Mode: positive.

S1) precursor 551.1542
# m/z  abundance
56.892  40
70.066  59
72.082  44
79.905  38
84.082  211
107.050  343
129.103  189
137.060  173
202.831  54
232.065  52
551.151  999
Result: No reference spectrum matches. No confident formula. Fragments with one fitting formula: 129.103 C6H13N2O+, 107.050 C7H7O+, 84.082 C5H10N+, 72.082 C4H10N+, 70.066 C4H8N+. Often a marker: 84.082 (lysine or pipecolate immonium), 70.066 (proline immonium); isomers are possible. RT = 1.5 min

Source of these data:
Source: Cyrtopodium glutiniferum
MS platform: Q Exactive Plus
Preparation in this study: Orchid extracts analysed on a Q Exactive Plus mass spectrometer.
Study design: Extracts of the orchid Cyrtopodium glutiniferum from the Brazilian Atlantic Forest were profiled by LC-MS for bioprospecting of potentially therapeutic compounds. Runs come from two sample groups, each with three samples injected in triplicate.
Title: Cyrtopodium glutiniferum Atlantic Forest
